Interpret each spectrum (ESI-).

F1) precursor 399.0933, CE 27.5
1. 55.0187 <4>
2. 57.0345 <19> C3H5O-
3. 71.0139 <6> C3H3O2-
4. 83.0139 <9> C4H3O2-
5. 85.0296 <100> C4H5O2-
6. 101.0246 <5> C4H5O3-
7. 111.0089 <28> C5H3O3-
8. 129.0196 <50> C5H5O4-
9. 134.0376 <12> C8H6O2-•
10. 161.0457 <3>
11. 193.0511 <8> C10H9O4-
12. 205.0354 <35> C7H9O7- (C10H10O4 lost)
13. 223.0458 <29> C7H11O8- (C10H8O3 lost)
14. 399.0940 <4> C17H19O11- (precursor)
Interpretation: Tentatively COc1cc(C=CC(=O)OC(C(=O)O)C(O)C(OC)C(O)C(=O)O)ccc1O or a related isomer (C17H20O11, [M-H]-).
Structure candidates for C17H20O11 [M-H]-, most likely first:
- COc1cc(C=CC(=O)OC(C(=O)O)C(O)C(OC)C(O)C(=O)O)ccc1O, p=23%
- not listed, p=77%

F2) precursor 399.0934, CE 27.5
1. 55.0188 <4>
2. 57.0345 <18> C3H5O-
3. 59.0138 <5> C2H3O2-
4. 71.0138 <8> C3H3O2-
5. 83.0139 <9> C4H3O2-
6. 85.0296 <92> C4H5O2-
7. 101.0245 <8> C4H5O3-
8. 111.0089 <38> C5H3O3-
9. 129.0196 <35> C5H5O4-
10. 134.0375 <11> C8H6O2-•
11. 193.0507 <4> C10H9O4-
12. 205.0354 <37> C7H9O7- (C10H10O4 lost)
13. 223.0459 <100> C7H11O8- (C10H8O3 lost)
14. 224.0497 <4>
Interpretation: Tentatively COc1cc(C=CC(=O)OC(C(=O)O)C(O)C(OC)C(O)C(=O)O)ccc1O or a related isomer (C17H20O11, [M-H]-).
Structure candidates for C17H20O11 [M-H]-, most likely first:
- COc1cc(C=CC(=O)OC(C(=O)O)C(O)C(OC)C(O)C(=O)O)ccc1O, p=23%
- not listed, p=77%

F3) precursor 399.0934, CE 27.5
1. 55.0187 <4> C3H3O-
2. 57.0345 <14> C3H5O-
3. 71.0138 <8> C3H3O2-
4. 83.0139 <10> C4H3O2-
5. 85.0296 <74> C4H5O2-
6. 96.9602 <7>
7. 101.0248 <7> C4H5O3-
8. 111.0089 <29> C5H3O3-
9. 129.0196 <32> C5H5O4-
10. 134.0376 <15> C8H6O2-•
11. 193.0504 <8> C10H9O4-
12. 205.0354 <31> C7H9O7- (C10H10O4 lost)
13. 223.0459 <100> C7H11O8- (C10H8O3 lost)
14. 224.0491 <5>
Interpretation: Tentatively COc1cc(C=CC(=O)OC(C(=O)O)C(O)C(OC)C(O)C(=O)O)ccc1O or a related isomer (C17H20O11, [M-H]-).
Structure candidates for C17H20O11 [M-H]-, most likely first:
- COc1cc(C=CC(=O)OC(C(=O)O)C(O)C(OC)C(O)C(=O)O)ccc1O, p=23%
- not listed, p=77%

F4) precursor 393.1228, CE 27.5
1. 59.0138 <3>
2. 71.0139 <3>
3. 79.9574 <6>
4. 80.9652 <2>
5. 95.9525 <6>
6. 96.9602 <100> HO4S-
7. 138.9709 <2>
8. 177.0408 <5> C6H9O6-
9. 241.0023 <3>
10. 256.9971 <4> C6H9O9S- (C10H16 lost)
11. 393.1223 <86> C16H25O9S- (precursor)
Interpretation: Tentative composition C16H25O9S-.

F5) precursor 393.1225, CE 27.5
1. 59.0137 <7> C2H3O2-
2. 71.0138 <5> C3H3O2-
3. 79.9574 <7>
4. 85.0295 <4>
5. 95.9524 <9>
6. 96.9602 <100> HO4S-
7. 113.0246 <3>
8. 138.9707 <2>
9. 143.1078 <7> C8H15O2-
10. 177.0406 <3>
11. 241.0023 <4>
12. 256.9976 <3>
13. 318.1208 <2>
14. 393.1222 <83> C16H25O9S- (precursor)
Interpretation: Tentative composition C16H25O9S-.

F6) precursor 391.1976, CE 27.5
1. 57.0345 <11> C3H5O-
2. 59.0138 <13> C2H3O2-
3. 71.0138 <3>
4. 83.0140 <3>
5. 84.0218 <2>
6. 85.0296 <100> C4H5O2-
7. 86.0330 <2>
8. 111.0091 <5> C5H3O3-
9. 129.0196 <10> C5H5O4-
10. 147.0301 <12> C5H7O5-
11. 173.0094 <2>
12. 191.0199 <38> C6H7O7-
13. 199.1709 <2>
14. 391.2004 <3> C18H31O9- (precursor)
Interpretation: Tentative composition C18H31O9-.

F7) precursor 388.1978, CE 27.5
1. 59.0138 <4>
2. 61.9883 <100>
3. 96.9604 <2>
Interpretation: Tentative composition C18H30NO8-.

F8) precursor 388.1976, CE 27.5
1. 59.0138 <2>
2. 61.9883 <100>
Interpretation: Tentative composition C18H30NO8-.

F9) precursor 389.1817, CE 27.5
1. 59.0138 <73> C2H3O2-
2. 71.0139 <13> C3H3O2-
3. 73.0297 <5> C3H5O2-
4. 79.9575 <8>
5. 85.0295 <13> C4H5O2-
6. 87.0087 <3>
7. 89.0245 <6> C3H5O3-
8. 95.9524 <7>
9. 96.9602 <33>
10. 101.0246 <10> C4H5O3-
11. 113.0246 <5> C5H5O3-
12. 205.0352 <4> C7H9O7- (C11H20O2 lost)
13. 256.9977 <5>
14. 389.1818 <100> C18H29O9- (precursor)
Interpretation: Tentative composition C18H29O9-.

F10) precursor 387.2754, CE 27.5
1. 73.0296 <3>
2. 131.0353 <4> C5H7O4-
3. 255.2329 <100> C16H31O2- (C5H8O4 lost)
4. 256.2362 <9>
Interpretation: C21H39O6-; most likely C21H40O6 as [M-H]-. No structure assigned.

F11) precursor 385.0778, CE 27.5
1. 57.0345 <11> C3H5O-
2. 59.0138 <7> C2H3O2- acetate or sugar cross-ring ion
3. 71.0138 <7> C3H3O2-
4. 75.0087 <3>
5. 83.0139 <3>
6. 85.0296 <100> C4H5O2-
7. 96.9602 <7>
8. 111.0090 <5> C5H3O3-
9. 129.0195 <7> C5H5O4-
10. 133.0144 <3>
11. 134.0377 <5>
12. 147.0302 <9> C5H7O5-
13. 191.0199 <40> C6H7O7- (piece *C(C(=O)O)C(O)C(O)C(O)C(=O)O)
14. 209.0303 <57> C6H9O8- (piece *OC(C(=O)O)C(O)C(O)C(O)C(=O)O)
Interpretation: [M-H]- of C16H18O11, probably O-Feruloylgalactaric acid, COc1cc(C=CC(=O)OC(C(=O)O)C(O)C(O)C(O)C(=O)O)ccc1O. Likely class: Organooxygen compounds.
Structure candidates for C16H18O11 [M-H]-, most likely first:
- O-Feruloylgalactaric acid, COc1cc(C=CC(=O)OC(C(=O)O)C(O)C(O)C(O)C(=O)O)ccc1O, p=82%
- not listed, p=18%

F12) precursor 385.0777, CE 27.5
1. 55.0187 <2>
2. 57.0345 <14> C3H5O-
3. 59.0138 <8> C2H3O2- acetate or sugar cross-ring ion
4. 71.0139 <5> C3H3O2-
5. 72.9931 <2>
6. 83.0138 <3>
7. 84.0217 <3>
8. 85.0296 <100> C4H5O2-
9. 111.0089 <3>
10. 129.0196 <7> C5H5O4-
11. 134.0378 <4>
12. 147.0303 <10> C5H7O5-
13. 191.0200 <26> C6H7O7- (piece *C(C(=O)O)C(O)C(O)C(O)C(=O)O)
14. 209.0303 <20> C6H9O8- (piece *OC(C(=O)O)C(O)C(O)C(O)C(=O)O)
Interpretation: [M-H]- of C16H18O11, probably O-Feruloylgalactaric acid, COc1cc(C=CC(=O)OC(C(=O)O)C(O)C(O)C(O)C(=O)O)ccc1O. Likely class: Organooxygen compounds.
Structure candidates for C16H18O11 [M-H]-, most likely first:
- O-Feruloylgalactaric acid, COc1cc(C=CC(=O)OC(C(=O)O)C(O)C(O)C(O)C(=O)O)ccc1O, p=82%
- not listed, p=18%

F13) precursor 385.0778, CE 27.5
1. 55.0189 <3>
2. 57.0345 <13> C3H5O-
3. 59.0138 <7> C2H3O2- acetate or sugar cross-ring ion
4. 69.9058 <3>
5. 71.0138 <5> C3H3O2-
6. 83.0139 <3>
7. 84.0217 <3>
8. 85.0296 <100> C4H5O2-
9. 111.0091 <5> C5H3O3-
10. 129.0196 <7> C5H5O4-
11. 134.0375 <4>
12. 147.0301 <13> C5H7O5-
13. 191.0199 <35> C6H7O7- (piece *C(C(=O)O)C(O)C(O)C(O)C(=O)O)
14. 209.0303 <25> C6H9O8- (piece *OC(C(=O)O)C(O)C(O)C(O)C(=O)O)
Interpretation: [M-H]- of C16H18O11, probably O-Feruloylgalactaric acid, COc1cc(C=CC(=O)OC(C(=O)O)C(O)C(O)C(O)C(=O)O)ccc1O. Likely class: Organooxygen compounds.
Structure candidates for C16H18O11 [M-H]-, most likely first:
- O-Feruloylgalactaric acid, COc1cc(C=CC(=O)OC(C(=O)O)C(O)C(O)C(O)C(=O)O)ccc1O, p=82%
- not listed, p=18%

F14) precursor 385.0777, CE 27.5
1. 57.0345 <11> C3H5O-
2. 59.0138 <8> C2H3O2- acetate or sugar cross-ring ion
3. 71.0139 <4> C3H3O2-
4. 85.0296 <100> C4H5O2-
5. 86.0330 <2>
6. 111.0089 <4>
7. 129.0196 <12> C5H5O4-
8. 134.0374 <3>
9. 147.0302 <17> C5H7O5-
10. 173.0093 <3>
11. 191.0199 <60> C6H7O7- (piece *C(C(=O)O)C(O)C(O)C(O)C(=O)O)
12. 192.0231 <2>
13. 209.0304 <89> C6H9O8- (piece *OC(C(=O)O)C(O)C(O)C(O)C(=O)O)
14. 210.0332 <3>
Interpretation: [M-H]- of C16H18O11, probably O-Feruloylgalactaric acid, COc1cc(C=CC(=O)OC(C(=O)O)C(O)C(O)C(O)C(=O)O)ccc1O. Likely class: Organooxygen compounds.
Structure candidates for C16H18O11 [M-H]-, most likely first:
- O-Feruloylgalactaric acid, COc1cc(C=CC(=O)OC(C(=O)O)C(O)C(O)C(O)C(=O)O)ccc1O, p=82%
- not listed, p=18%

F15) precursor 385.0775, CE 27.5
1. 57.0345 <10> C3H5O-
2. 59.0137 <5> C2H3O2- acetate or sugar cross-ring ion
3. 71.0139 <3>
4. 84.0216 <3>
5. 85.0296 <100> C4H5O2-
6. 103.0038 <2>
7. 111.0090 <3>
8. 129.0195 <12> C5H5O4-
9. 134.0376 <4>
10. 147.0301 <19> C5H7O5-
11. 173.0090 <2>
12. 191.0198 <52> C6H7O7- (piece *C(C(=O)O)C(O)C(O)C(O)C(=O)O)
13. 193.0508 <3>
14. 209.0303 <31> C6H9O8- (piece *OC(C(=O)O)C(O)C(O)C(O)C(=O)O)
Interpretation: [M-H]- of C16H18O11, probably O-Feruloylgalactaric acid, COc1cc(C=CC(=O)OC(C(=O)O)C(O)C(O)C(O)C(=O)O)ccc1O. Likely class: Organooxygen compounds.
Structure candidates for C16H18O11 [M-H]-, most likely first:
- O-Feruloylgalactaric acid, COc1cc(C=CC(=O)OC(C(=O)O)C(O)C(O)C(O)C(=O)O)ccc1O, p=82%
- not listed, p=18%

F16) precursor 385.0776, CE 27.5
1. 55.0188 <2>
2. 57.0345 <13> C3H5O-
3. 59.0138 <6> C2H3O2- acetate or sugar cross-ring ion
4. 71.0138 <4>
5. 83.0139 <3>
6. 84.0217 <4>
7. 85.0296 <100> C4H5O2-
8. 86.0330 <2>
9. 111.0089 <4>
10. 129.0195 <9> C5H5O4-
11. 134.0375 <3>
12. 147.0302 <14> C5H7O5-
13. 191.0199 <33> C6H7O7- (piece *C(C(=O)O)C(O)C(O)C(O)C(=O)O)
14. 209.0304 <17> C6H9O8- (piece *OC(C(=O)O)C(O)C(O)C(O)C(=O)O)
Interpretation: [M-H]- of C16H18O11, probably O-Feruloylgalactaric acid, COc1cc(C=CC(=O)OC(C(=O)O)C(O)C(O)C(O)C(=O)O)ccc1O. Likely class: Organooxygen compounds.
Structure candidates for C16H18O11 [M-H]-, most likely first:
- O-Feruloylgalactaric acid, COc1cc(C=CC(=O)OC(C(=O)O)C(O)C(O)C(O)C(=O)O)ccc1O, p=82%
- not listed, p=18%

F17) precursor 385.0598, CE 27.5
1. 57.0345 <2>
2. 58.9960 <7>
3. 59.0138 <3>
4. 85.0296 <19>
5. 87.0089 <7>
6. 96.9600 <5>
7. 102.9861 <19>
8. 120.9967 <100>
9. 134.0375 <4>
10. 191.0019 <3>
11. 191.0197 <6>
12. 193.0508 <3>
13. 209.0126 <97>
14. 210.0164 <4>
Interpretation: Tentative formulas, best first: C16H17O9S- (score 0.88, explains 95%). If right, neutral C16H18O9S, [M-H]-. If C16H17O9S-: main product ions: 209.0126 C6H9O6S-, 191.0197 C6H7O7-, 120.9967 C3H5O3S-, 102.9861 C3H3O2S-, 96.9600 HO4S-, 87.0089 C3H3O3-, 85.0296 C4H5O2-, 58.9960 C2H3S-. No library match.

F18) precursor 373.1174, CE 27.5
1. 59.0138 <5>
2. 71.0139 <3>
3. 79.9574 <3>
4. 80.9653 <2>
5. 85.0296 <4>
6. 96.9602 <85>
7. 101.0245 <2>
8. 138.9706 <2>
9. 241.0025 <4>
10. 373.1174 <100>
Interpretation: Tentative formulas, best first: C13H25O10S- (score 0.55, explains 100%). If C13H25O10S-: fragments: 241.0025 C6H9O8S-, 96.9602 HO4S-, 85.0296 C4H5O2-, 59.0138 C2H3O2-. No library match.

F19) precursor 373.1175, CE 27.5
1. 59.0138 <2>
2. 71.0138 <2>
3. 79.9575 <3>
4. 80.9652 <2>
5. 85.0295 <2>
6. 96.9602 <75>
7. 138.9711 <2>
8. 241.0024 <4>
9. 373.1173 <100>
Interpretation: Tentative formulas, best first: C13H25O10S- (score 0.46, explains 96%). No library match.

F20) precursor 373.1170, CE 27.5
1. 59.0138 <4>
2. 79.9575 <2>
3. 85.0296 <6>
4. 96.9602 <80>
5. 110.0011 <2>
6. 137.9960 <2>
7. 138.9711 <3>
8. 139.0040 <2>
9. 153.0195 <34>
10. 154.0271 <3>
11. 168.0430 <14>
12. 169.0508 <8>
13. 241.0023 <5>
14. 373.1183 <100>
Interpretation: Tentative formulas, best first: C13H25O10S- (score 0.87, explains 97%). If C13H25O10S-: fragment formulas: 241.0023 C6H9O8S-, 169.0508 C8H9O4-, 153.0195 C7H5O4-, 96.9602 HO4S-, 85.0296 C4H5O2-, 59.0138 C2H3O2-. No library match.

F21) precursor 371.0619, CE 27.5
1. 57.0345 <9> C3H5O-
2. 59.0138 <6> C2H3O2-
3. 71.0139 <9> C3H3O2-
4. 72.9931 <2>
5. 85.0295 <69> C4H5O2-
6. 89.0245 <3>
7. 111.0089 <4>
8. 129.0196 <6> C5H5O4-
9. 133.0145 <4>
10. 135.0455 <3>
11. 147.0300 <5> C5H7O5-
12. 191.0198 <26> C6H7O7- (C9H8O4 lost)
13. 209.0303 <100> C6H9O8- (C9H6O3 lost)
14. 210.0338 <4>
Interpretation: [M-H]- of C15H16O11; best candidate, uncertain: 2-O-caffeoylglucaric acid, O=C(C=Cc1ccc(O)c(O)c1)OC(C(=O)O)C(O)C(O)C(O)C(=O)O. Likely class: Organooxygen compounds.
Structure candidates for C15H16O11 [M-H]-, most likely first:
- 2-O-caffeoylglucaric acid, O=C(C=Cc1ccc(O)c(O)c1)OC(C(=O)O)C(O)C(O)C(O)C(=O)O, p=66%
- O=C(C=Cc1ccc(O)c(O)c1)OC(=O)C(O)C(O)C(O)C(O)C(=O)O, p=7%
- not listed, p=27%

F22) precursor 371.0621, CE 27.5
1. 57.0345 <9> C3H5O-
2. 59.0138 <8> C2H3O2-
3. 71.0138 <11> C3H3O2-
4. 75.0088 <3>
5. 85.0296 <72> C4H5O2-
6. 89.0246 <5> C3H5O3-
7. 111.0089 <3>
8. 129.0196 <5> C5H5O4-
9. 133.0145 <5> C4H5O5-
10. 135.0454 <4> C8H7O2-
11. 147.0302 <5> C5H7O5-
12. 191.0199 <25> C6H7O7- (C9H8O4 lost)
13. 209.0304 <100> C6H9O8- (C9H6O3 lost)
14. 210.0337 <5>
Interpretation: [M-H]- of C15H16O11; best candidate, uncertain: 2-O-caffeoylglucaric acid, O=C(C=Cc1ccc(O)c(O)c1)OC(C(=O)O)C(O)C(O)C(O)C(=O)O. Likely class: Organooxygen compounds.
Structure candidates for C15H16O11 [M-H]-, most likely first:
- 2-O-caffeoylglucaric acid, O=C(C=Cc1ccc(O)c(O)c1)OC(C(=O)O)C(O)C(O)C(O)C(=O)O, p=66%
- O=C(C=Cc1ccc(O)c(O)c1)OC(=O)C(O)C(O)C(O)C(O)C(=O)O, p=7%
- not listed, p=27%

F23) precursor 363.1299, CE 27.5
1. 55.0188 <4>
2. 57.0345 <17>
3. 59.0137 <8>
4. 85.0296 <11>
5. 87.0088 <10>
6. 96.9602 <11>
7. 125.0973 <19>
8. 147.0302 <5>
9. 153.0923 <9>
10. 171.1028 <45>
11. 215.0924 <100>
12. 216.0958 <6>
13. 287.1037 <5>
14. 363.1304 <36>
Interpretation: Tentative formulas, best first: C15H23O10- (score 0.78, explains 82%); C16H19N4O6- (score 0.22, explains 85%). If right, neutral C15H24O10, [M-H]-. If C15H23O10-: fragments: 215.0924 C10H15O5-, 171.1028 C9H15O3-, 153.0923 C9H13O2-, 147.0302 C5H7O5-, 125.0973 C8H13O-, 87.0088 C3H3O3-, 85.0296 C4H5O2-, 59.0137 C2H3O2-, 57.0345 C3H5O-, 55.0188 C3H3O-. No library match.

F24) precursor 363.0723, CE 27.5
1. 55.0187 <4>
2. 59.0137 <5> C2H3O2-
3. 69.0346 <100> C4H5O-
4. 70.0379 <2>
5. 72.9932 <2>
6. 85.0296 <2>
7. 95.0140 <3>
8. 96.9602 <8>
9. 97.0296 <20> C5H5O2-
10. 99.0089 <24> C4H3O3-
11. 141.0196 <6> C6H5O4-
12. 177.0554 <3>
13. 185.0094 <42> C7H5O6- (C10H10O3 lost)
14. 363.0734 <5> C17H15O9- (precursor)
Interpretation: C17H15O9-; most likely C17H16O9 as [M-H]-. No structure assigned.

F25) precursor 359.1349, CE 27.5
1. 55.0188 <2>
2. 57.0345 <12> C3H5O-
3. 59.0138 <8> C2H3O2-
4. 71.0138 <5> C3H3O2-
5. 72.9931 <2>
6. 84.0217 <3>
7. 85.0296 <100> C4H5O2-
8. 86.0329 <2>
9. 111.0089 <5> C5H3O3-
10. 129.0196 <9> C5H5O4-
11. 147.0301 <11> C5H7O5-
12. 167.1077 <3>
13. 191.0199 <33> C6H7O7- (C10H16O2 lost)
14. 209.0303 <3>
Interpretation: Tentative composition C16H23O9-.

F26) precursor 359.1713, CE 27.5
1. 57.0345 <3>
2. 59.0138 <5> C2H3O2-
3. 85.0296 <13> C4H5O2-
4. 89.0245 <3>
5. 96.9602 <2>
6. 149.0458 <13> C5H9O5-
7. 165.1286 <28> C11H17O- (C6H10O7 lost)
8. 183.1391 <100> C11H19O2- (C6H8O6 lost)
9. 184.1423 <7>
10. 191.0198 <5> C6H7O7- (C11H20O lost)
11. 227.1289 <85> C12H19O4- (C5H8O4 lost)
12. 228.1320 <6>
13. 359.1713 <25> C17H27O8- (precursor)
Interpretation: C17H27O8-; most likely C17H28O8 as [M-H]-. No structure assigned.

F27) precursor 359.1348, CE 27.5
1. 55.0188 <3>
2. 57.0345 <14> C3H5O-
3. 59.0138 <8> C2H3O2-
4. 71.0137 <3>
5. 84.0219 <3>
6. 85.0296 <100> C4H5O2-
7. 86.0328 <2>
8. 111.0089 <5> C5H3O3-
9. 129.0197 <9> C5H5O4-
10. 147.0301 <12> C5H7O5-
11. 191.0199 <35> C6H7O7- (C10H16O2 lost)
12. 359.1342 <2> C16H23O9- (precursor)
Interpretation: Tentative composition C16H23O9-.

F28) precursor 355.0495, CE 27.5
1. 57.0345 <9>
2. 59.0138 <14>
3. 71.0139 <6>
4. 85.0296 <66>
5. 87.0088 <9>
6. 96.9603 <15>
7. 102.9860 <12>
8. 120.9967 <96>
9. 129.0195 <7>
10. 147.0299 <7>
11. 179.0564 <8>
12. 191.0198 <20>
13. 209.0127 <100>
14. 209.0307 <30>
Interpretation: Fragments with one fitting formula: 129.0195 C5H5O4-, 87.0088 C3H3O3-, 85.0296 C4H5O2-, 71.0139 C3H3O2-, 59.0138 C2H3O2-, 57.0345 C3H5O-. Tentative formulas, best first: C15H15O8S- (score 0.48, explains 95%). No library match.

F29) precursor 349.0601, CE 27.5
1. 59.0137 <2>
2. 71.0140 <2>
3. 79.9574 <4>
4. 80.9652 <2>
5. 85.0296 <6> C4H5O2-
6. 96.9602 <100> HO4S-
7. 138.9709 <4>
8. 241.0023 <12> C6H9O8S- (C7H8O lost)
9. 349.0598 <79> C13H17O9S- (precursor)
Interpretation: Tentatively O=S(=O)(O)OC1C(CO)OC(OCc2ccccc2)C(O)C1O or a related isomer (C13H18O9S, [M-H]-).
Structure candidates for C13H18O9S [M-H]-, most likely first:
- O=S(=O)(O)OC1C(CO)OC(OCc2ccccc2)C(O)C1O, p=10%
- O=S(=O)(O)OCC1OC(OCc2ccccc2)C(O)C(O)C1O, p=6%
- not listed, p=84%

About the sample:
Organism listed for the study: Pithecellobium dulce
Instrument: Q Exactive
Title: Reference metabolome of Pithecellobium dulce, several tissues, redundant spectra removed
